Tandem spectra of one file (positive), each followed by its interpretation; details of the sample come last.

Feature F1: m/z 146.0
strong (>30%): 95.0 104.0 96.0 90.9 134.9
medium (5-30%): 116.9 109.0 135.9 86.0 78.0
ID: Reads as inorganic or metal-containing ion. A better scan would help confirm this. Confidence 0.77. Observed at 0.5 min.

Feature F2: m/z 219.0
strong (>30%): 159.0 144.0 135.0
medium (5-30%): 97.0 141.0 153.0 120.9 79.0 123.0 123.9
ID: Reads as inorganic or metal-containing ion. A better scan would help confirm this. Confidence 0.78. Observed at 0.7 min.

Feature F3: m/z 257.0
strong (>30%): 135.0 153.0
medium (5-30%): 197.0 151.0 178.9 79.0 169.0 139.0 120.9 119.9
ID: Reads as inorganic or metal-containing ion. Confidence 0.80. Observed at 1.0 min.

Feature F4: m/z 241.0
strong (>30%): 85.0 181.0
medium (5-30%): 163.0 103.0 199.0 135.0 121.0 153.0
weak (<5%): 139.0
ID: Reads as inorganic or metal-containing ion. Confidence 0.80. Observed at 1.1 min.

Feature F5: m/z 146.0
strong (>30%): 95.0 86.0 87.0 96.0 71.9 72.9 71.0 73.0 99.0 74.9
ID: Reads as inorganic or metal-containing ion. A better scan would help confirm this. Confidence 0.54. Observed at 1.4 min.

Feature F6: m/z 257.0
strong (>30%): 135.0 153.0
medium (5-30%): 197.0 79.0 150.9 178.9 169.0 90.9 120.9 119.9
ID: Reads as inorganic or metal-containing ion. Confidence 0.80. Observed at 1.5 min.

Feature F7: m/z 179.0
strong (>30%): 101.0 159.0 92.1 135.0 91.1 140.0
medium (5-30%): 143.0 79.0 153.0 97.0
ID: Tentative composition C4H12NaO2S2+. A better scan would help confirm this. Observed at 1.5 min.

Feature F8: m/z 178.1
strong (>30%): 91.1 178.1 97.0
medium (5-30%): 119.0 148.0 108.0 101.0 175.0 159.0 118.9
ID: Tentative composition C11H16NO+. A better scan would help confirm this. Observed at 1.8 min.

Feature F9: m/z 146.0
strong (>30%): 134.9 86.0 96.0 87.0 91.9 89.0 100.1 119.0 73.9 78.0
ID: Reads as inorganic or metal-containing ion. A better scan would help confirm this. Confidence 0.67. Observed at 1.9 min.

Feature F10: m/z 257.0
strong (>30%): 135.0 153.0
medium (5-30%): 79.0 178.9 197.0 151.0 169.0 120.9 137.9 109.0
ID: Reads as inorganic or metal-containing ion. Confidence 0.80. Observed at 2.0 min.

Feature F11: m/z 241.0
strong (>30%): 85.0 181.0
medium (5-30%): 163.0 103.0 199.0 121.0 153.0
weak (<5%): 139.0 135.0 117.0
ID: Reads as inorganic or metal-containing ion. Confidence 0.80. Observed at 2.1 min.

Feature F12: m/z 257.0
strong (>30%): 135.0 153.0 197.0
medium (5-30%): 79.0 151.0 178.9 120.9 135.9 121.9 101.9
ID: Reads as inorganic or metal-containing ion. Confidence 0.80. Observed at 2.5 min.

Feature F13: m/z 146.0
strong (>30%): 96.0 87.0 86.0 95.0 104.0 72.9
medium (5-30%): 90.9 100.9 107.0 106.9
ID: Reads as inorganic or metal-containing ion. A better scan would help confirm this. Confidence 0.76. Observed at 2.5 min.

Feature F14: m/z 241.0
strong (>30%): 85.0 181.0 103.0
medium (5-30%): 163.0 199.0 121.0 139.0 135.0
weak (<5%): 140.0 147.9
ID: Reads as inorganic or metal-containing ion. Confidence 0.80. Observed at 2.8 min.

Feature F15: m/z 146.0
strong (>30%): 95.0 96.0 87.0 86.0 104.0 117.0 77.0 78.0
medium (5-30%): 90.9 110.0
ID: Reads as inorganic or metal-containing ion. A better scan would help confirm this. Confidence 0.64. Observed at 3.0 min.

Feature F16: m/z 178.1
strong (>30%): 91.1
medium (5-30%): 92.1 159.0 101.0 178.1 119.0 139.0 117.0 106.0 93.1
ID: Tentative composition C11H16NO+. Confidence 0.74. Observed at 3.2 min.

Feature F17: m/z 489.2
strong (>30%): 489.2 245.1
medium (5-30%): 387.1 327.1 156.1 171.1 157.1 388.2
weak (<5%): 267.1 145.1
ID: [M+Na]+ of C24H34O9; a weak lead is T-2 TOXIN, CC(=O)OCC12CC(OC(=O)CC(C)C)C(C)=CC1OC1C(O)C(OC(C)=O)C2(C)C12CO2 or something close to it. Likely class: Prenol lipids. Confidence 0.66. Observed at 3.3 min.
Candidates for C24H34O9 [M+Na]+, with the chance of each: T-2 TOXIN, CC(=O)OCC12CC(OC(=O)CC(C)C)C(C)=CC1OC1C(O)C(OC(C)=O)C2(C)C12CO2 (0.42); CC(=O)OC1C2OC3C=C(C)C(OC(=O)CC(C)C)CC3(CO)C(C)(C1OC(C)=O)C21CO1 (0.11); Iso-T-2 toxin, CC(=O)OCC12CC(OC(=O)CC(C)C)C(C)=CC1OC1C(OC(C)=O)C(O)C2(C)C12CO2 (0.10); CC(=O)OCC1C(OC(=O)CC(C)C)C(C)=CC2OC3C(O)C(OC(C)=O)C(C)(C21)C31CO1 (0.08); C=C1C(OC(=O)CC(C)C)CC2(COC(C)=O)C3OC4C(O)C(OC(C)=O)C2(C)C4(O)CC13 (0.07); other (0.22)

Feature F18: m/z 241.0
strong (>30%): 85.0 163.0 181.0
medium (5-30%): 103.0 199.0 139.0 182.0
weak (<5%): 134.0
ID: Reads as inorganic or metal-containing ion. Confidence 0.80. Observed at 3.3 min.

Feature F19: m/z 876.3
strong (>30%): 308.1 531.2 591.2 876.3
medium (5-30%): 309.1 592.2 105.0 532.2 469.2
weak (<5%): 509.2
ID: Likely formula C47H51NO14 ([M+Na]+, ion C47H51NNaO14+). Likely class: Prenol lipids. Confidence 0.92. Observed at 3.5 min.
Candidates for C47H51NO14 [M+Na]+, with the chance of each: Taxol, CC(=O)OC1=C2C(C)C(OC(=O)C(O)C(NC(=O)c3ccccc3)c3ccccc3)CC(O)(C(OC(=O)c3ccccc3)C3C4(OC(C)=O)COC4CC(O)C3(C)C1=O)C2(C)C (0.30); CC(=O)OC1C(=O)C2CC(C(OC(=O)c3ccccc3)C3(O)CC(OC(=O)C(O)C(NC(=O)c4ccccc4)c4ccccc4)C(C)=C1C3(C)C)C1(OC(C)=O)COC1CC2O (0.08); CC(=O)OC1C(=O)C2(C)C(O)CC3OCC3(OC(C)=O)C2C(OC(=O)c2ccccc2)C2(O)C(OC(=O)C(O)C(NC(=O)c3ccccc3)c3ccccc3)CC(C)=C1C2(C)C (0.06); CC(=O)OC1C(=O)C2(C)C(O)CC3OCC3(OC(=O)c3ccccc3)C2C(OC(C)=O)C2(O)CC(OC(=O)C(O)C(NC(=O)c3ccccc3)c3ccccc3)C(C)=C1C2(C)C (0.05); other (0.51)

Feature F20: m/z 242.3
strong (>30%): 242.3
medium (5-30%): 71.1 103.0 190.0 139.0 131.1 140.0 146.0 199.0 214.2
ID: Tentative composition C16H36N+. Observed at 3.8 min.

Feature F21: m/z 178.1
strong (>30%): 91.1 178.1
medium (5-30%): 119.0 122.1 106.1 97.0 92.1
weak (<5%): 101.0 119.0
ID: Tentative composition C11H16NO+. A better scan would help confirm this. Confidence 0.81. Observed at 4.2 min.

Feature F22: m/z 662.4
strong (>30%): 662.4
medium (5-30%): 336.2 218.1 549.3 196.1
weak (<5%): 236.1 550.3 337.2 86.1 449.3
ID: [M+Na]+ of C33H57N3O9; best candidate, uncertain: Enniatin B, CC(C)C1OC(=O)C(C(C)C)N(C)C(=O)C(C(C)C)OC(=O)C(C(C)C)N(C)C(=O)C(C(C)C)OC(=O)C(C(C)C)N(C)C1=O. Likely class: Peptidomimetics. Confidence 0.62. Observed at 4.3 min.
Candidates for C33H57N3O9 [M+Na]+, with the chance of each: Enniatin B, CC(C)C1OC(=O)C(C(C)C)N(C)C(=O)C(C(C)C)OC(=O)C(C(C)C)N(C)C(=O)C(C(C)C)OC(=O)C(C(C)C)N(C)C1=O (0.62); other (0.38)

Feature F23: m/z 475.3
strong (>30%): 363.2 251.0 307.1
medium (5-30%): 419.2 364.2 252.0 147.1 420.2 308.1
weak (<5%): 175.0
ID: [M+H]+ of C28H43O4P; best candidate, uncertain: bis(2,4-ditert-butylphenyl) hydrogen phosphate, CC(C)(C)c1ccc(OP(=O)(O)Oc2ccc(C(C)(C)C)cc2C(C)(C)C)c(C(C)(C)C)c1. Likely class: Organic phosphoric acids and derivatives. Confidence 0.56. Observed at 4.8 min.
Candidates for C28H43O4P [M+H]+, with the chance of each: bis(2,4-ditert-butylphenyl) hydrogen phosphate, CC(C)(C)c1ccc(OP(=O)(O)Oc2ccc(C(C)(C)C)cc2C(C)(C)C)c(C(C)(C)C)c1 (0.56); other (0.44)

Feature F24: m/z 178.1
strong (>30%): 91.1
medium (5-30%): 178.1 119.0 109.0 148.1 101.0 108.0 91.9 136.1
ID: Tentative composition C11H16NO+. Confidence 0.90. Observed at 4.8 min.

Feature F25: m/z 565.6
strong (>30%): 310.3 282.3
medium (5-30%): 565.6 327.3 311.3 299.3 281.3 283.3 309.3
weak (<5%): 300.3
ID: [M+H]+ of C36H72N2O2; probably N-[2-(hexadecanoylamino)ethyl]octadecanamide, CCCCCCCCCCCCCCCCCC(=O)NCCNC(=O)CCCCCCCCCCCCCCC or a near isomer. Likely class: Fatty Acyls. Confidence 0.73. Observed at 5.6 min.
Candidates for C36H72N2O2 [M+H]+, with the chance of each: N-[2-(hexadecanoylamino)ethyl]octadecanamide, CCCCCCCCCCCCCCCCCC(=O)NCCNC(=O)CCCCCCCCCCCCCCC (0.73); other (0.27)

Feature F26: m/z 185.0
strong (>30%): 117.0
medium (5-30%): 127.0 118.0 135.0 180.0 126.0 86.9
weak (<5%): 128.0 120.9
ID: Reads as inorganic or metal-containing ion. Confidence 0.80. Observed at 6.5 min.

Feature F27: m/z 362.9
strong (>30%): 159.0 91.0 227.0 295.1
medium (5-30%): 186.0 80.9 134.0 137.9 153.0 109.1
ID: Reads as inorganic or metal-containing ion. Confidence 0.80. Observed at 6.8 min.

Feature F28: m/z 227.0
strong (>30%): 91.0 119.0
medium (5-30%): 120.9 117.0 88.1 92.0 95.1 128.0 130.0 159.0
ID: Reads as inorganic or metal-containing ion. A better scan would help confirm this. Confidence 0.71. Observed at 7.1 min.

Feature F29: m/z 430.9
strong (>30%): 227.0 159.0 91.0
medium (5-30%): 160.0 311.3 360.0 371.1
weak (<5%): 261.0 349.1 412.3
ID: Reads as inorganic or metal-containing ion. Confidence 0.80. Observed at 7.1 min.

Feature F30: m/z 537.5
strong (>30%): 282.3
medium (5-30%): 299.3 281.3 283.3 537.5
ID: [M+H]+ of C34H68N2O2; a weak lead is N-[2-(hexadecanoylamino)ethyl]hexadecanamide, CCCCCCCCCCCCCCCC(=O)NCCNC(=O)CCCCCCCCCCCCCCC or something close to it. Likely class: Fatty Acyls. Confidence 0.68. Observed at 7.2 min.
Candidates for C34H68N2O2 [M+H]+, with the chance of each: N-[2-(hexadecanoylamino)ethyl]hexadecanamide, CCCCCCCCCCCCCCCC(=O)NCCNC(=O)CCCCCCCCCCCCCCC (0.68); other (0.32)

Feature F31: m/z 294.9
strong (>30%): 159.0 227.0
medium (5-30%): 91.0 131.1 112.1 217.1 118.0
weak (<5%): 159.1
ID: Reads as salt cluster ion (C4O4F6Na3+). Confidence 0.97. Observed at 7.4 min.

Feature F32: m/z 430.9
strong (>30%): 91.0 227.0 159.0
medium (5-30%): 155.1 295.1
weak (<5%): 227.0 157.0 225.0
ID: Reads as inorganic or metal-containing ion. Confidence 0.80. Observed at 7.5 min.

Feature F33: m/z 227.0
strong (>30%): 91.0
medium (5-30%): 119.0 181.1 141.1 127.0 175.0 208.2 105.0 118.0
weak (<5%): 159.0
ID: Reads as salt cluster ion (C3HO4F3Na3+). A better scan would help confirm this. Confidence 0.93. Observed at 7.6 min.

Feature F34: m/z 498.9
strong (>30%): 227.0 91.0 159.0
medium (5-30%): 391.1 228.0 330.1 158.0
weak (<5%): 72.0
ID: Reads as salt cluster ion (C7H3O10F6Na6+). Confidence 0.96. Observed at 7.6 min.

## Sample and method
Acquired on: Maxis II HD Bruker q-TOF
Run details: run type: standard
Project: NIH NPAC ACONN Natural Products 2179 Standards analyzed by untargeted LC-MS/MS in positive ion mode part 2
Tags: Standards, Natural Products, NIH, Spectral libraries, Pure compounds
